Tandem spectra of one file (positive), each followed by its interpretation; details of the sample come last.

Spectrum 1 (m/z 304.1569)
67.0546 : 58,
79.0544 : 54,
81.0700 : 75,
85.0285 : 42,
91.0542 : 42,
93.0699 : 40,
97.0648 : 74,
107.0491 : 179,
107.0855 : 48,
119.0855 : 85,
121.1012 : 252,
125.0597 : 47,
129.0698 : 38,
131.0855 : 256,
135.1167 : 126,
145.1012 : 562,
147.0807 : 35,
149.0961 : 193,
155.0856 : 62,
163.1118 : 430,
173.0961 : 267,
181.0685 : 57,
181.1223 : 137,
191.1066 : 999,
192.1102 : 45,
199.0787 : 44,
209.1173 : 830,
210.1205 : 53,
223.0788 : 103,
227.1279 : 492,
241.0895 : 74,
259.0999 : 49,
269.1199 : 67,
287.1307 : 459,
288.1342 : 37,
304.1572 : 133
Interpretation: Best ion formula, uncertain: C14H26NO4S+. This scan alone may not settle the call. Estimated probability 0.87. Eluted at 163 s.
Peak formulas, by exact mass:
- m/z 304.1572 precursor
- m/z 287.1307 C14H23O4S+ loss of NH3
- m/z 269.1199 C14H21O3S+ loss of H2O + NH3
- m/z 259.0999 C12H19O4S+ loss of C2H7N
- m/z 241.0895 C12H17O3S+ loss of C2H9NO
- m/z 227.1279 C12H19O4+ loss of C2H7NS
- m/z 223.0788 C12H15O2S+ loss of C2H11NO2
- m/z 209.1173 C12H17O3+ loss of C2H9NOS
- m/z 199.0787 C10H15O2S+ loss of C4H11NO2
- m/z 191.1066 C12H15O2+ loss of C2H11NO2S
- m/z 181.1223 C11H17O2+ loss of C3H9NO2S
- m/z 173.0961 C12H13O+ loss of C2H13NO3S
- m/z 163.1118 C11H15O+ loss of C3H11NO3S
- m/z 155.0856 C12H11+ loss of C2H15NO4S
- m/z 149.0961 C10H13O+ loss of C4H13NO3S
- m/z 145.1012 C11H13+ loss of C3H13NO4S
- m/z 135.1167 C10H15+ loss of C4H11NO4S
- m/z 131.0855 C10H11+ loss of C4H15NO4S
- m/z 125.0597 C7H9O2+ loss of C7H17NO2S
- m/z 121.1012 C9H13+ loss of C5H13NO4S
- m/z 119.0855 C9H11+ loss of C5H15NO4S
- m/z 107.0855 C8H11+ loss of C6H15NO4S
- m/z 107.0491 C7H7O+ loss of C7H19NO3S
- m/z 97.0648 C6H9O+
- m/z 93.0699 C7H9+
- m/z 91.0542 C7H7+
- m/z 85.0285 C4H5O2+
- m/z 81.0700 C6H9+
- m/z 79.0544 C6H7+
- m/z 67.0546 C5H7+

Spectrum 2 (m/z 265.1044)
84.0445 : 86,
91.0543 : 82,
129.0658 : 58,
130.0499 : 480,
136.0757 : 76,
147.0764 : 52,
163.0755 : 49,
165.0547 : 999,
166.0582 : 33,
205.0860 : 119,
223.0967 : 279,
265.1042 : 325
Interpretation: Ion C12H18NaO5+, likely [M+Na]+ of C12H18O5; structure open. Estimated probability 0.79. Eluted at 164 s.
Peak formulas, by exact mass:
- m/z 265.1042 precursor
- m/z 223.0967 C12H15O4+ loss of H3NaO
- m/z 205.0860 C12H13O3+ loss of H5NaO2
- m/z 165.0547 C9H9O3+ loss of C3H9NaO2
- m/z 163.0755 C10H11O2+ loss of C2H7NaO3
- m/z 91.0543 C7H7+ loss of C5H11NaO5

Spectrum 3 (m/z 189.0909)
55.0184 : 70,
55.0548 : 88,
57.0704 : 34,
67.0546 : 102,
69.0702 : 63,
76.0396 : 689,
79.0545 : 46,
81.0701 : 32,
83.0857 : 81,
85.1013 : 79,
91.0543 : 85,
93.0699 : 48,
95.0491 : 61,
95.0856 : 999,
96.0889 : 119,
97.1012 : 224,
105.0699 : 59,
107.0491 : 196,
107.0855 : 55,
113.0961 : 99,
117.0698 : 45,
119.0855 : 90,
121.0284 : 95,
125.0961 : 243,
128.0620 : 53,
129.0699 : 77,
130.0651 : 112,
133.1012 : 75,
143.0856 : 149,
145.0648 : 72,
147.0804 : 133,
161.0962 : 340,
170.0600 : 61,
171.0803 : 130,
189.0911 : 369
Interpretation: The ion is C12H13O2+. Eluted at 164 s.

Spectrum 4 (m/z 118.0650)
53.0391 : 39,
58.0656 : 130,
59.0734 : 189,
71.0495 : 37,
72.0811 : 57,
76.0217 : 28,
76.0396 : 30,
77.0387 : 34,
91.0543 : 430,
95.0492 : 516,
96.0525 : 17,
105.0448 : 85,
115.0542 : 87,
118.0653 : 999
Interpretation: The ion is C8H8N+. Eluted at 164 s.

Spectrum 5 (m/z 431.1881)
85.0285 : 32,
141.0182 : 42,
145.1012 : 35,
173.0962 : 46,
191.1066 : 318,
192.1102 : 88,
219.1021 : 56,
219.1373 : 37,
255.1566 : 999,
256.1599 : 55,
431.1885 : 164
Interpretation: Best ion formula, uncertain: C18H32NaO10+. Estimated probability 0.65. Eluted at 164 s.
Peak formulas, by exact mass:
- m/z 431.1885 precursor
- m/z 255.1566 C12H24NaO4+ loss of C6H8O6
- m/z 219.1021 C13H15O3+
- m/z 191.1066 C12H15O2+
- m/z 173.0962 C12H13O+
- m/z 141.0182 C6H5O4+

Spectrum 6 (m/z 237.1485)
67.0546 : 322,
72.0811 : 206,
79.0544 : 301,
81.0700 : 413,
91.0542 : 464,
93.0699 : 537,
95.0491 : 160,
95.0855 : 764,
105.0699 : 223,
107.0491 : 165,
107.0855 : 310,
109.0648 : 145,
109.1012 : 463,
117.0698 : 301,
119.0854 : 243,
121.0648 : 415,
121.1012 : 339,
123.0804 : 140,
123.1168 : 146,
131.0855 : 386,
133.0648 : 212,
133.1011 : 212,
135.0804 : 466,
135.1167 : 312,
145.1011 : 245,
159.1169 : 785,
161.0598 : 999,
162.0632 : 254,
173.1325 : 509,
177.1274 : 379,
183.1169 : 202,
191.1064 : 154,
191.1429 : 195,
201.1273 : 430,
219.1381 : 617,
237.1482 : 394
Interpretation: The ion is C14H21O3+. Estimated probability 1.00. Eluted at 166 s.
Peak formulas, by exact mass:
- m/z 237.1482 precursor
- m/z 219.1381 C14H19O2+ loss of H2O
- m/z 201.1273 C14H17O+ loss of 2 H2O
- m/z 191.1429 C13H19O+ loss of CH2O2
- m/z 191.1064 C12H15O2+ loss of C2H6O
- m/z 183.1169 C14H15+ loss of 3 H2O
- m/z 177.1274 C12H17O+ loss of C2H4O2
- m/z 173.1325 C13H17+ loss of CH2O2 + H2O
- m/z 159.1169 C12H15+ loss of C2H6O3
- m/z 145.1011 C11H13+ loss of C3H8O3
- m/z 135.1167 C10H15+ loss of C4H6O3
- m/z 135.0804 C9H11O+ loss of C5H10O2
- m/z 133.1011 C10H13+ loss of C4H8O3
- m/z 133.0648 C9H9O+ loss of C5H12O2
- m/z 131.0855 C10H11+ loss of C4H10O3
- m/z 123.1168 C9H15+ loss of C5H6O3
- m/z 123.0804 C8H11O+ loss of C6H10O2
- m/z 121.1012 C9H13+ loss of C5H8O3
- m/z 121.0648 C8H9O+ loss of C6H12O2
- m/z 119.0854 C9H11+ loss of C5H10O3
- m/z 117.0698 C9H9+ loss of C5H12O3
- m/z 109.1012 C8H13+ loss of C6H8O3
- m/z 109.0648 C7H9O+ loss of C7H12O2
- m/z 107.0855 C8H11+ loss of C6H10O3
- m/z 107.0491 C7H7O+ loss of C7H14O2
- m/z 105.0699 C8H9+ loss of C6H12O3
- m/z 95.0855 C7H11+ loss of C7H10O3
- m/z 95.0491 C6H7O+ loss of C8H14O2
- m/z 93.0699 C7H9+ loss of C7H12O3
- m/z 91.0542 C7H7+ loss of C7H14O3
- m/z 81.0700 C6H9+ loss of C8H12O3
- m/z 79.0544 C6H7+ loss of C8H14O3
- m/z 67.0546 C5H7+ loss of C9H14O3

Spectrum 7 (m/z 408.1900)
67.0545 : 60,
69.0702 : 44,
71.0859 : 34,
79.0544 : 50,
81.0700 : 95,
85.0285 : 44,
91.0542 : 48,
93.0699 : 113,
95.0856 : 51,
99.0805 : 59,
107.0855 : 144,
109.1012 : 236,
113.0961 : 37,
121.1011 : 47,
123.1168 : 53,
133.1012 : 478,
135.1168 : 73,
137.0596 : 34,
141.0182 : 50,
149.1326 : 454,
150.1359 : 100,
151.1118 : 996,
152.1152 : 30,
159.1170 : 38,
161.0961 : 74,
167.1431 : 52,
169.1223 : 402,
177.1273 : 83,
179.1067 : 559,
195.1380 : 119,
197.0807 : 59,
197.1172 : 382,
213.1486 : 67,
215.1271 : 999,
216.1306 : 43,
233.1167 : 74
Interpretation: Low-mass fragments fit 149.1326 C11H17+, 135.1168 C10H15+, 133.1012 C10H13+, 123.1168 C9H15+, 109.1012 C8H13+, 107.0855 C8H11+, 95.0856 C7H11+, 93.0699 C7H9+, 81.0700 C6H9+, 67.0545 C5H7+. Eluted at 167 s.

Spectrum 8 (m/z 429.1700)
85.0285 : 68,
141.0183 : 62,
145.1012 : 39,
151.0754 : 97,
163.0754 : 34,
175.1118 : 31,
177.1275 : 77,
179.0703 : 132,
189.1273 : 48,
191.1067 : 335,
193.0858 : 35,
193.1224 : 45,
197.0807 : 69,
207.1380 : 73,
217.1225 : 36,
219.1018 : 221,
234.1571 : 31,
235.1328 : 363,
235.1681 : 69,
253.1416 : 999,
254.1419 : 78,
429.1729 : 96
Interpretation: Best ion formula, uncertain: C18H30NaO10+. This scan alone may not settle the call. Estimated probability 0.70. Eluted at 168 s.
Peak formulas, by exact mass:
- m/z 429.1729 precursor
- m/z 253.1416 C12H22NaO4+ loss of C6H8O6
- m/z 235.1328 C14H19O3+ loss of C4H11NaO7
- m/z 219.1018 C13H15O3+
- m/z 207.1380 C13H19O2+
- m/z 197.0807 C10H13O4+
- m/z 193.1224 C12H17O2+
- m/z 191.1067 C12H15O2+
- m/z 189.1273 C13H17O+
- m/z 179.0703 C10H11O3+
- m/z 177.1275 C12H17O+
- m/z 151.0754 C9H11O2+
- m/z 141.0183 C6H5O4+
- m/z 85.0285 C4H5O2+

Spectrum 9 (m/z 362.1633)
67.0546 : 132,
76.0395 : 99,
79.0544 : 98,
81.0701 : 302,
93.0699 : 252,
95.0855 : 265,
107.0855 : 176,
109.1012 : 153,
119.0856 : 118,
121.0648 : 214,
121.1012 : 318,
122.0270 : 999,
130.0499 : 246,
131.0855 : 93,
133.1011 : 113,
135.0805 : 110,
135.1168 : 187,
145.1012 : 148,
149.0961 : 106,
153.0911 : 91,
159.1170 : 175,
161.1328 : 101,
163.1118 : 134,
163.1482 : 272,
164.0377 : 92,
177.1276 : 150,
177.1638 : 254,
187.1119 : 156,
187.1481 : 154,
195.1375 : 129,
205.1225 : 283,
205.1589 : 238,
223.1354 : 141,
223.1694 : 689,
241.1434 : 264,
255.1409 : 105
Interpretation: Ion C16H28NO6S+, likely [M+H]+ of C16H27NO6S; structure open. Estimated probability 0.87. Eluted at 168 s.
Peak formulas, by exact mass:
- m/z 255.1409 C14H23O2S+ loss of C2H5NO4
- m/z 241.1434 C13H21O4+ loss of C3H7NO2S
- m/z 223.1694 C14H23O2+ loss of C2H5NO4S
- m/z 223.1354 C10H23O3S+ loss of C6H5NO3
- m/z 205.1589 C14H21O+ loss of C2H7NO5S
- m/z 205.1225 C13H17O2+ loss of C3H11NO4S
- m/z 195.1375 C12H19O2+ loss of C4H9NO4S
- m/z 187.1481 C14H19+ loss of C2H9NO6S
- m/z 187.1119 C13H15O+ loss of C3H13NO5S
- m/z 177.1638 C13H21+ loss of C3H7NO6S
- m/z 177.1276 C12H17O+ loss of C4H11NO5S
- m/z 164.0377 C5H10NO3S+ loss of C11H18O3
- m/z 163.1482 C12H19+ loss of C4H9NO6S
- m/z 163.1118 C11H15O+ loss of C5H13NO5S
- m/z 161.1328 C12H17+
- m/z 159.1170 C12H15+
- m/z 153.0911 C9H13O2+
- m/z 149.0961 C10H13O+
- m/z 145.1012 C11H13+
- m/z 135.1168 C10H15+
- m/z 135.0805 C9H11O+
- m/z 133.1011 C10H13+
- m/z 131.0855 C10H11+
- m/z 130.0499 C5H8NO3+
- m/z 122.0270 C3H8NO2S+
- m/z 121.1012 C9H13+
- m/z 121.0648 C8H9O+
- m/z 119.0856 C9H11+
- m/z 109.1012 C8H13+
- m/z 107.0855 C8H11+
- m/z 95.0855 C7H11+
- m/z 93.0699 C7H9+
- m/z 81.0701 C6H9+
- m/z 79.0544 C6H7+
- m/z 76.0395 C2H6NO2+
- m/z 67.0546 C5H7+

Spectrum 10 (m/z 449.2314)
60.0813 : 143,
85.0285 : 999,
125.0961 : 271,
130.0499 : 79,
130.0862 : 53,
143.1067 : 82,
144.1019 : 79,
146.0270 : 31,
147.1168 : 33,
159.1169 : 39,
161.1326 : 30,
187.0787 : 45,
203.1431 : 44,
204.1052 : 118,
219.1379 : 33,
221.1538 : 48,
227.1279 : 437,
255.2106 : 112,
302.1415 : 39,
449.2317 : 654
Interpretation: Ion C20H37N2O7S+, likely [M+H]+ of C20H36N2O7S; structure open. Estimated probability 0.83. Eluted at 169 s.
Ranked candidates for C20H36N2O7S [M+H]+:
- CCCCCC(CC(=O)OC(CC(=O)[O-])C[N+](C)(C)C)SCC(NC(C)=O)C(=O)O (in silico) 11%
- something else 89%
Peak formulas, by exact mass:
- m/z 449.2317 precursor
- m/z 255.2106 C19H27+ loss of CH10N2O7S
- m/z 227.1279 C12H19O4+
- m/z 221.1538 C14H21O2+
- m/z 204.1052 C9H18NO2S+
- m/z 203.1431 C14H19O+
- m/z 187.0787 C9H15O2S+
- m/z 144.1019 C7H14NO2+
- m/z 143.1067 C8H15O2+
- m/z 130.0862 C6H12NO2+
- m/z 130.0499 C5H8NO3+
- m/z 125.0961 C8H13O+
- m/z 85.0285 C4H5O2+
- m/z 60.0813 C3H10N+

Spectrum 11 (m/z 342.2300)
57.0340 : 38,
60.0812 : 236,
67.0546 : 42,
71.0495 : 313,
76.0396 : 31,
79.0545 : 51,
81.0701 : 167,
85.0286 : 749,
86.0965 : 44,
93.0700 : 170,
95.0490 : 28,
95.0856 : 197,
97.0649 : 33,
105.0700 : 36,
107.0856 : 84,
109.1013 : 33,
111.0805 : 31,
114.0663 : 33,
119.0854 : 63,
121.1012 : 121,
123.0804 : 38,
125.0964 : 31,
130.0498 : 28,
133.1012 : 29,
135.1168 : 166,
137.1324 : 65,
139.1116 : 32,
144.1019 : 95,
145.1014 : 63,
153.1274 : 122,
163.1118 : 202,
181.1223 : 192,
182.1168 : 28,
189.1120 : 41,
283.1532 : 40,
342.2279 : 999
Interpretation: A weak lead: CAR 11:2;O, C18H31NO5, [M+H]+. Estimated probability 0.67. Eluted at 169 s.
Peak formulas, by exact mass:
- m/z 342.2279 precursor
- m/z 283.1532 C15H23O5+ loss of C3H9N
- m/z 189.1120 C9H17O4+ loss of C9H15NO
- m/z 181.1223 C11H17O2+ loss of C7H15NO3
- m/z 163.1118 C11H15O+ loss of C7H17NO4
- m/z 153.1274 C10H17O+ loss of C8H15NO4
- m/z 145.1014 C11H13+ loss of C7H19NO5
- m/z 144.1019 C7H14NO2+ loss of C11H18O3
- m/z 139.1116 C9H15O+
- m/z 137.1324 C10H17+
- m/z 135.1168 C10H15+
- m/z 125.0964 C8H13O+
- m/z 123.0804 C8H11O+
- m/z 121.1012 C9H13+
- m/z 119.0854 C9H11+
- m/z 111.0805 C7H11O+
- m/z 109.1013 C8H13+
- m/z 107.0856 C8H11+
- m/z 105.0700 C8H9+
- m/z 97.0649 C6H9O+
- m/z 95.0856 C7H11+
- m/z 93.0700 C7H9+
- m/z 86.0965 C5H12N+
- m/z 85.0286 C4H5O2+
- m/z 81.0701 C6H9+
- m/z 79.0545 C6H7+
- m/z 76.0396 C2H6NO2+
- m/z 71.0495 C4H7O+
- m/z 67.0546 C5H7+
- m/z 60.0812 C3H10N+
- m/z 57.0340 C3H5O+

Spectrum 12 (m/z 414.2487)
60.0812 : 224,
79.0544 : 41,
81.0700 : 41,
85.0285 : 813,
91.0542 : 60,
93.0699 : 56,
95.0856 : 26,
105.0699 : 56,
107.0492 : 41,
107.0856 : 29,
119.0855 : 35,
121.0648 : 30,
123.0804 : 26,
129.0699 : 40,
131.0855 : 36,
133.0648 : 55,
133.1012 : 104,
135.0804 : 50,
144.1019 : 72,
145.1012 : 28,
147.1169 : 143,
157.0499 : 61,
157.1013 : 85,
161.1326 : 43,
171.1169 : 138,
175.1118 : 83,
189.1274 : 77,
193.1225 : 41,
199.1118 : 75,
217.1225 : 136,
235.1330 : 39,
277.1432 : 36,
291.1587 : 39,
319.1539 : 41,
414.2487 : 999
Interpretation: A weak lead: CAR 14:3;O3, C21H35NO7, [M+H]+. Estimated probability 0.54. Eluted at 170 s.
Peak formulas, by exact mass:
- m/z 414.2487 precursor
- m/z 319.1539 C18H23O5+ loss of C3H13NO2
- m/z 235.1330 C14H19O3+ loss of C7H17NO4
- m/z 217.1225 C14H17O2+ loss of C7H19NO5
- m/z 199.1118 C14H15O+
- m/z 193.1225 C12H17O2+
- m/z 189.1274 C13H17O+
- m/z 175.1118 C12H15O+
- m/z 171.1169 C13H15+
- m/z 161.1326 C12H17+
- m/z 157.1013 C12H13+
- m/z 157.0499 C7H9O4+
- m/z 147.1169 C11H15+
- m/z 144.1019 C7H14NO2+
- m/z 135.0804 C9H11O+
- m/z 133.1012 C10H13+
- m/z 133.0648 C9H9O+
- m/z 131.0855 C10H11+
- m/z 129.0699 C10H9+
- m/z 119.0855 C9H11+
- m/z 107.0492 C7H7O+
- m/z 105.0699 C8H9+
- m/z 93.0699 C7H9+
- m/z 91.0542 C7H7+
- m/z 85.0285 C4H5O2+
- m/z 81.0700 C6H9+
- m/z 79.0544 C6H7+
- m/z 60.0812 C3H10N+

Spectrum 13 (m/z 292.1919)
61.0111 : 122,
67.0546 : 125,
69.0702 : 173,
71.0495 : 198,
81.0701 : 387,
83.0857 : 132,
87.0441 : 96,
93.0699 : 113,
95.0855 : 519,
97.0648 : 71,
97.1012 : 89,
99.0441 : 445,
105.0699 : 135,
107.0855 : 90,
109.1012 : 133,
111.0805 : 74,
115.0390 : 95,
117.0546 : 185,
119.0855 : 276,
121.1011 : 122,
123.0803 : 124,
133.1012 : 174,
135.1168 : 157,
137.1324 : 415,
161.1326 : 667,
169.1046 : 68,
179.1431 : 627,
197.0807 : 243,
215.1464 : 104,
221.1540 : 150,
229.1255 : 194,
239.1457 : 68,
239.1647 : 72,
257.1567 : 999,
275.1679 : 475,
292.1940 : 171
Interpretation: Low-mass fragments fit 161.1326 C12H17+, 137.1324 C10H17+, 135.1168 C10H15+, 133.1012 C10H13+, 121.1011 C9H13+, 119.0855 C9H11+, 117.0546 C5H9O3+, 115.0390 C5H7O3+, 109.1012 C8H13+, 107.0855 C8H11+, 105.0699 C8H9+, 97.1012 C7H13+, 95.0855 C7H11+, 93.0699 C7H9+, 87.0441 C4H7O2+, 83.0857 C6H11+, 81.0701 C6H9+, 71.0495 C4H7O+, 69.0702 C5H9+, 67.0546 C5H7+. Eluted at 171 s.

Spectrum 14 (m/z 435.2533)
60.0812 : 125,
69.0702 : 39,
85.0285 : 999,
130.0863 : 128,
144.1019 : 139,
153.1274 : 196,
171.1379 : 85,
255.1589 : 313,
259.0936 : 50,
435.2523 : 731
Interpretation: Low-mass fragments fit 85.0285 C4H5O2+, 60.0812 C3H10N+. Possible markers: 85.0285 (the acylcarnitine marker). Tentative formulas, best first: C20H39N2O6S+ (100% of fragment height). Eluted at 171 s.

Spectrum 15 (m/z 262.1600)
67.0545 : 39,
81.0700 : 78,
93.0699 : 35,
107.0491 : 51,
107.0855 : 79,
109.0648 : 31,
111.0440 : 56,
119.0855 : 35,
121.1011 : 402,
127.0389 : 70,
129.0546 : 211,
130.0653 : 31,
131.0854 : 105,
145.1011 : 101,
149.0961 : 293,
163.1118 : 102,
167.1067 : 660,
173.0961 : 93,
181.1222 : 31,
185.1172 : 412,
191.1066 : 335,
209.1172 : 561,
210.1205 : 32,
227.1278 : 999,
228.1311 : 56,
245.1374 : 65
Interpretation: Low-mass fragments fit 131.0854 C10H11+, 81.0700 C6H9+. Eluted at 172 s.

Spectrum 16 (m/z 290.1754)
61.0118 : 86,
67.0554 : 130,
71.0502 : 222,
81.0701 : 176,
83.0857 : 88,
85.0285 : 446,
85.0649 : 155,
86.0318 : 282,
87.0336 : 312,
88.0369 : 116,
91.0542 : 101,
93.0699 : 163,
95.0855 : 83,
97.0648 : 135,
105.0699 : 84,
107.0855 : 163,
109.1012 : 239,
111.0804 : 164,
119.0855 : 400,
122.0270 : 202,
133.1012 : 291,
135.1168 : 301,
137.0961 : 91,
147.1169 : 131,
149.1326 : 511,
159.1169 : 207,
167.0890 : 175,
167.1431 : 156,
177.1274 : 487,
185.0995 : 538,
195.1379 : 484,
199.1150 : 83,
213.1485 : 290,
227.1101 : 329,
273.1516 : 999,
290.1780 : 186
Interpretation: Best ion formula, uncertain: C14H28NO3S+. Estimated probability 0.70. Eluted at 172 s.
Peak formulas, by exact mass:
- m/z 290.1780 precursor
- m/z 273.1516 C14H25O3S+ loss of NH3
- m/z 227.1101 C12H19O2S+ loss of C2H9NO
- m/z 213.1485 C12H21O3+ loss of C2H7NS
- m/z 199.1150 C11H19OS+ loss of C3H9NO2
- m/z 195.1379 C12H19O2+ loss of C2H9NOS
- m/z 185.0995 C10H17OS+ loss of C4H11NO2
- m/z 177.1274 C12H17O+ loss of C2H11NO2S
- m/z 167.1431 C11H19O+ loss of C3H9NO2S
- m/z 159.1169 C12H15+ loss of C2H13NO3S
- m/z 149.1326 C11H17+ loss of C3H11NO3S
- m/z 147.1169 C11H15+ loss of C3H13NO3S
- m/z 137.0961 C9H13O+ loss of C5H15NO2S
- m/z 135.1168 C10H15+ loss of C4H13NO3S
- m/z 133.1012 C10H13+ loss of C4H15NO3S
- m/z 122.0270 C3H8NO2S+ loss of C11H20O
- m/z 119.0855 C9H11+ loss of C5H17NO3S
- m/z 111.0804 C7H11O+ loss of C7H17NO2S
- m/z 109.1012 C8H13+ loss of C6H15NO3S
- m/z 107.0855 C8H11+ loss of C6H17NO3S
- m/z 105.0699 C8H9+ loss of C6H19NO3S
- m/z 97.0648 C6H9O+ loss of C8H19NO2S
- m/z 95.0855 C7H11+ loss of C7H17NO3S
- m/z 93.0699 C7H9+ loss of C7H19NO3S
- m/z 91.0542 C7H7+ loss of C7H21NO3S
- m/z 85.0649 C5H9O+
- m/z 85.0285 C4H5O2+
- m/z 83.0857 C6H11+
- m/z 81.0701 C6H9+

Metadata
Organism: Homo sapiens
MS platform: Q Exactive
Preparation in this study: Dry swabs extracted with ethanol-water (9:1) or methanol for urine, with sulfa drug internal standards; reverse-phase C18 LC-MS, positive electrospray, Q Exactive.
This injection: clinical group: healthy; method: C18 positive ESI, Q Exactive; material: urine; extract: methanol
Study: Amerindians UrbanizationGradient
